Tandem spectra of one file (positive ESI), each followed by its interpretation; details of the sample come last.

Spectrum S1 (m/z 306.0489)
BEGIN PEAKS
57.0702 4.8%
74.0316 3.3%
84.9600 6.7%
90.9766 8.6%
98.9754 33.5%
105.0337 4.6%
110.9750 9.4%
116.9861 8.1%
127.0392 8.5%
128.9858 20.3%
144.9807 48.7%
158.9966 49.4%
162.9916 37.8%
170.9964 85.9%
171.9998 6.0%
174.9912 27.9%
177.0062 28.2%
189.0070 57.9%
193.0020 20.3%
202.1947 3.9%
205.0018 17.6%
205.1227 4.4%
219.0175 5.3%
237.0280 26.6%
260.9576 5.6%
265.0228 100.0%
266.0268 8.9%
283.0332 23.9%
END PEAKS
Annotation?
Reads as metal adduct ion. Retention time: 0.3 min.

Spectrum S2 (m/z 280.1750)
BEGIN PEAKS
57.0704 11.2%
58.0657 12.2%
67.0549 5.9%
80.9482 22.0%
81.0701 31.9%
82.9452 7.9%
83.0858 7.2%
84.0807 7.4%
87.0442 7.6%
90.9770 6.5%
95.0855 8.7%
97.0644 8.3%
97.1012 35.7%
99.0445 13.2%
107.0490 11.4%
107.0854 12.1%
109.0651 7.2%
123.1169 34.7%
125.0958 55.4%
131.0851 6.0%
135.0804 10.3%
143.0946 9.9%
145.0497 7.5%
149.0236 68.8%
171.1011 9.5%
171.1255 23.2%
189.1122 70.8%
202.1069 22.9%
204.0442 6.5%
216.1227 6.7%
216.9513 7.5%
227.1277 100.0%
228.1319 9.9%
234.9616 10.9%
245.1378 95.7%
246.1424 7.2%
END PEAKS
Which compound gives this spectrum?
Best ion formula, uncertain: C12H26NO6+. Retention time: 2.3 min.
Fragment ions: 57.0704 C4H9+; 67.0549 C5H7+; 81.0701 C6H9+ loss of C6H17NO6; 83.0858 C6H11+ loss of C6H15NO6; 87.0442 C4H7O2+ loss of C8H19NO4; 95.0855 C7H11+ loss of C5H15NO6; 97.0644 C6H9O+ loss of C6H17NO5; 97.1012 C7H13+ loss of C5H13NO6; 99.0445 C5H7O2+ loss of C7H19NO4; 107.0490 C7H7O+ loss of C5H19NO5; 107.0854 C8H11+ loss of C4H15NO6; 109.0651 C7H9O+ loss of C5H17NO5; 123.1169 C9H15+ loss of C3H11NO6; 125.0958 C8H13O+ loss of C4H13NO5; 131.0851 C10H11+ loss of C2H15NO6; 135.0804 C9H11O+ loss of C3H15NO5; 145.0497 C6H9O4+ loss of C6H17NO2; 171.1011 C9H15O3+ loss of C3H11NO3; 189.1122 C9H17O4+ loss of C3H9NO2; 202.1069 C9H16NO4+ loss of C3H10O2; 216.1227 C10H18NO4+ loss of C2H8O2; 227.1277 C12H19O4+ loss of 2 H2O + NH3; 245.1378 C12H21O5+ loss of H2O + NH3

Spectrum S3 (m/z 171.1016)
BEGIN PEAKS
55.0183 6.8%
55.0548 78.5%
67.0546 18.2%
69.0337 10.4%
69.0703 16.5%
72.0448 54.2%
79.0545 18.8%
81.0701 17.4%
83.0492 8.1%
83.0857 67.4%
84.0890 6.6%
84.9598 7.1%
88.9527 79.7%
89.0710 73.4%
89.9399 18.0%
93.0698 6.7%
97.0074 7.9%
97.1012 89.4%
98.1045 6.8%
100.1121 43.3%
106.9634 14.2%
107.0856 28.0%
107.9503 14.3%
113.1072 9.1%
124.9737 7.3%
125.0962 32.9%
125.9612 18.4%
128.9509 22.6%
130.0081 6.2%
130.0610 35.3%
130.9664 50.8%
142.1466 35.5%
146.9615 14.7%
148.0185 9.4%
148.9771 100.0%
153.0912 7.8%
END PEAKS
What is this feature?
Composition C9H15O3+; not identified further. A better scan would help confirm this. Much of the strong signal is not assigned to this ion. Retention time: 2.3 min.

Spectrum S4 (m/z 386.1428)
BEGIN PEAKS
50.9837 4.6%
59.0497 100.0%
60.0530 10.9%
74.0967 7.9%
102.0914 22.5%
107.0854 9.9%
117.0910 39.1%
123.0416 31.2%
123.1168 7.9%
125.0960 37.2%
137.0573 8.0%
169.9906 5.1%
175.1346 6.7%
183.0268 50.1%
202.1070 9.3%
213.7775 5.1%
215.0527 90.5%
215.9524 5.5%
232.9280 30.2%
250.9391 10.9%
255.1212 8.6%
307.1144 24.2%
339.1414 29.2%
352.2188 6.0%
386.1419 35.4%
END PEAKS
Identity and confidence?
Formula candidates: C21H24NO4S+ (score 0.28, explains 76%); C15H25NNaO9+ (score 0.11, explains 85%). By mass alone: 123.1168 C9H15+, 107.0854 C8H11+, 74.0967 C4H12N+, 59.0497 C3H7O+. Retention time: 2.6 min.

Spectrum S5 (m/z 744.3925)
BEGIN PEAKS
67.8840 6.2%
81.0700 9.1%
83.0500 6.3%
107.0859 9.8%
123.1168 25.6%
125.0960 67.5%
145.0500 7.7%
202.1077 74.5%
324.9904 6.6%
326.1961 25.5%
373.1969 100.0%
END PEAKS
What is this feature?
Formula candidates: C33H63NO15P+ (score 0.17, explains 95%). By mass alone: 123.1168 C9H15+, 107.0859 C8H11+, 83.0500 C5H7O+, 81.0700 C6H9+. Retention time: 3.2 min.

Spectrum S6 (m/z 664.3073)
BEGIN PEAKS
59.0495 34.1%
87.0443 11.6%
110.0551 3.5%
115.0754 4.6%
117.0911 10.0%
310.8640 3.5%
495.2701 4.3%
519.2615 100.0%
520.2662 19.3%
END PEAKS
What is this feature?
By mass alone: 87.0443 C4H7O2+, 59.0495 C3H7O+. Retention time: 5.5 min.

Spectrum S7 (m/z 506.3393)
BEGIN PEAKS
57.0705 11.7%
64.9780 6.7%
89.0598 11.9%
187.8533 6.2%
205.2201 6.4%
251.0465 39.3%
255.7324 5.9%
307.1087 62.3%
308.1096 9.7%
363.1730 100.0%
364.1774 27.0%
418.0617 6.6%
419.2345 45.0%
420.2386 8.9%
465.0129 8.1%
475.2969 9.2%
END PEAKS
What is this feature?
By mass alone: 89.0598 C4H9O2+, 57.0705 C4H9+. Retention time: 5.6 min.

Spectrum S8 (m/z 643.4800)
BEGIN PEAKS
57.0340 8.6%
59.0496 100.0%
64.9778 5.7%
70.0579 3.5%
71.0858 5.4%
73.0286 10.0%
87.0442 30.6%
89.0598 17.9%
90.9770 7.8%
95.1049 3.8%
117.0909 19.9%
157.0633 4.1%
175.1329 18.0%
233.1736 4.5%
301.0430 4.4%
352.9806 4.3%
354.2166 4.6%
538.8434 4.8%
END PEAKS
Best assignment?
By mass alone: 89.0598 C4H9O2+, 87.0442 C4H7O2+, 73.0286 C3H5O2+, 71.0858 C5H11+, 59.0496 C3H7O+, 57.0340 C3H5O+. Retention time: 7.2 min.

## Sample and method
MS platform: Q Exactive
This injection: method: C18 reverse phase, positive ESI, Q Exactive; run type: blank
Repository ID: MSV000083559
